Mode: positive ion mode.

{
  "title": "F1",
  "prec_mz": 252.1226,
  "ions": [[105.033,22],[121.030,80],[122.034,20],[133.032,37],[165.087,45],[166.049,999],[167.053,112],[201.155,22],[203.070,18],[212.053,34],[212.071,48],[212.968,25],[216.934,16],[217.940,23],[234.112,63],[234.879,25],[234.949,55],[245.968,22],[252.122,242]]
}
Tentative formulas, best first: C13H18NO4+ 0.59. The first would be C13H17NO4 as [M+H]+. If C13H18NO4+: main product ions: 234.112 C13H16NO3+, 166.049 C8H8NO3+. RT = 3.5 min

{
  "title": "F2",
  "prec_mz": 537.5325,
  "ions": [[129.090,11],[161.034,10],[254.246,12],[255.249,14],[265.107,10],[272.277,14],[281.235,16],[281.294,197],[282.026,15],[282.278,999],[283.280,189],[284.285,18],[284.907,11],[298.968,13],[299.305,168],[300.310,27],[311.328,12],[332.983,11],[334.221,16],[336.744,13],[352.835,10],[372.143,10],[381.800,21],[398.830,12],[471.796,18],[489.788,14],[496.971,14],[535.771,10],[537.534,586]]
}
[M+H]+ of C34H68N2O2; a weak lead is N-[2-(hexadecanoylamino)ethyl]hexadecanamide, CCCCCCCCCCCCCCCC(=O)NCCNC(=O)CCCCCCCCCCCCCCC or something close to it. Likely class: Fatty Acyls. RT = 14.2 min.
Candidates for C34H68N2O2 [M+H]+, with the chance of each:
- N-[2-(hexadecanoylamino)ethyl]hexadecanamide, CCCCCCCCCCCCCCCC(=O)NCCNC(=O)CCCCCCCCCCCCCCC 0.67
- none of these 0.33
Peak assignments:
- 281.294 C18H37N2+
- 282.278 C18H36NO+
- 299.305 C18H39N2O+
- 537.534 C34H69N2O2+ (precursor)

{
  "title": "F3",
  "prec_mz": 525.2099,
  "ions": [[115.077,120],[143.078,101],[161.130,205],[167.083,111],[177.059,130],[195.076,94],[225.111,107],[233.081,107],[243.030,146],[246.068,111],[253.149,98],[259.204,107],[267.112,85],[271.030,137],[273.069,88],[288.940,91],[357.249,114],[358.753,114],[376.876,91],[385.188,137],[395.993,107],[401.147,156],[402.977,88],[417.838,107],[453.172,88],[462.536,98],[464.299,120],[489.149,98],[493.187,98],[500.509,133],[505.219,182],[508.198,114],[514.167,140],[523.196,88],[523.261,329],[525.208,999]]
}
Best ion formula, uncertain: C27H34NaO9+. This ion alone may not settle the call. RT = 5.3 min

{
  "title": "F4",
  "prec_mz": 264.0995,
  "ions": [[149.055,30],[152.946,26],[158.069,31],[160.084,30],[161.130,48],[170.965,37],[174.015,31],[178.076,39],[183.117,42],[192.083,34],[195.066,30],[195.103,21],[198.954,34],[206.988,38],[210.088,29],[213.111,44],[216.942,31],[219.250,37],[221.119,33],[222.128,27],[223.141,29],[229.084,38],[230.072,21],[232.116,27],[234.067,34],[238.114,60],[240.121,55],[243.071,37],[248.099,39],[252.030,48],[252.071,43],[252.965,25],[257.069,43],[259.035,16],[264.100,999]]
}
Composition C15H15NNaO2+; not identified further. This ion alone may not settle the call. RT = 5.6 min

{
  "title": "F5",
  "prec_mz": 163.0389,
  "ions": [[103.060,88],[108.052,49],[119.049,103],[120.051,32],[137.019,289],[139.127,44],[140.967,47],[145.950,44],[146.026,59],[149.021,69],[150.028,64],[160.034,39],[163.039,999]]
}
Best ion formula, uncertain: C9H7O3+. RT = 2.3 min

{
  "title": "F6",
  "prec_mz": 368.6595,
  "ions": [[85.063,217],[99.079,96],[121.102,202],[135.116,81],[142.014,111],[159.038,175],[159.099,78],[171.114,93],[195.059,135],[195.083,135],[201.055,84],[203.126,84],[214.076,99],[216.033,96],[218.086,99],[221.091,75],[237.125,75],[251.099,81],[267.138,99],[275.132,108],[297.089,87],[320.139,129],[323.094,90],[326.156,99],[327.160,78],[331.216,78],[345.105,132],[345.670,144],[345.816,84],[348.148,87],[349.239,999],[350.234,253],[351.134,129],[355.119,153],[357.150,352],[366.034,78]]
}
Fragments with one fitting formula: 142.014 C5H4NO4+, 135.116 C10H15+, 121.102 C9H13+. RT = 6.7 min

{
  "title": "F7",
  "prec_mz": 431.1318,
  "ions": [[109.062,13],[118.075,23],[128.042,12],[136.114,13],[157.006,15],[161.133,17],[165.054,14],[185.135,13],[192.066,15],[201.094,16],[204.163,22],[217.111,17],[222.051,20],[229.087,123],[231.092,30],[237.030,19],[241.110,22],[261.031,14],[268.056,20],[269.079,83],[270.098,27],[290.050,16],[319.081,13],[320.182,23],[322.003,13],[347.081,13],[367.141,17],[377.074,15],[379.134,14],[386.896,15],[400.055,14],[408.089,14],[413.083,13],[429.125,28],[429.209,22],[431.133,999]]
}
Best ion formula, uncertain: C20H24NaO9+. RT = 2.5 min.
Peak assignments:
- 109.062 C5H10NaO+
- 161.133 C12H17+
- 165.054 C9H9O3+
- 229.087 C14H13O3+
- 367.141 C18H23O8+ loss of C2HNaO
- 431.133 C20H24NaO9+ (precursor)

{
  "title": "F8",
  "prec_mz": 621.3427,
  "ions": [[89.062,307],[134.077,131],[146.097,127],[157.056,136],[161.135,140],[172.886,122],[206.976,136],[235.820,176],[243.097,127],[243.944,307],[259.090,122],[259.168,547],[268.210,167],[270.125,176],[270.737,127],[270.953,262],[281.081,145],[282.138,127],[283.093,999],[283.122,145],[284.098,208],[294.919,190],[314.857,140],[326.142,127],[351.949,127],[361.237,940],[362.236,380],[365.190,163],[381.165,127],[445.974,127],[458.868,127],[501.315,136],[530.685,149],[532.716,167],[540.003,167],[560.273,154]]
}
Fragments with one fitting formula: 146.097 C10H12N+. RT = 5.1 min

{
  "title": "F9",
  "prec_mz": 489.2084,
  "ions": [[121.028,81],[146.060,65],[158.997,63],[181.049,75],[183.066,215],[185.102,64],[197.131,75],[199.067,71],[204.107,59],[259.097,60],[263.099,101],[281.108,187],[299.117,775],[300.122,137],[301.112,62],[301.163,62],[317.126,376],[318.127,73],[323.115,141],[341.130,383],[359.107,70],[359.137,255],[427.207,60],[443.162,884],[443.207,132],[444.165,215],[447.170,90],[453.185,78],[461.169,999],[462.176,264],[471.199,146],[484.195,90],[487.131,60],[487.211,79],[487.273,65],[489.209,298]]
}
Best ion formula, uncertain: C26H33O9+. This scan alone may not settle the call. Much of the strong signal is not assigned to this ion. RT = 2.4 min

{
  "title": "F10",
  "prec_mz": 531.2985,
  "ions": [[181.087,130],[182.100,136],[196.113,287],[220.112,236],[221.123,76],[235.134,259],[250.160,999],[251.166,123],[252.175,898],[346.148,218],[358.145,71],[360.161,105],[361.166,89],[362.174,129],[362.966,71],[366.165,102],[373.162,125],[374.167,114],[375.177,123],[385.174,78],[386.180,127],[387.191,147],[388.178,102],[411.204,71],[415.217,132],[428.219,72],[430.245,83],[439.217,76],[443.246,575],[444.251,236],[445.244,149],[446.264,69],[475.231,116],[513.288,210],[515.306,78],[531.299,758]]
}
Tentative formulas, best first: C28H43N4O4S+ 0.10. Mass differences fit H2O to 513.288. RT = 10.0 min

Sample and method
Organism: Citrus sinensis
Instrument: maXis 4G
Preparation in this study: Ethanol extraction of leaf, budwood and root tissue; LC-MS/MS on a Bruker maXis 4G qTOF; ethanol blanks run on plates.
Run details: material: Roots; disease rating: 5; strain: Valencia scion; setting: orchard grove; health: Sick; genotype: rootstock Swingle; extract: ethanol
Project: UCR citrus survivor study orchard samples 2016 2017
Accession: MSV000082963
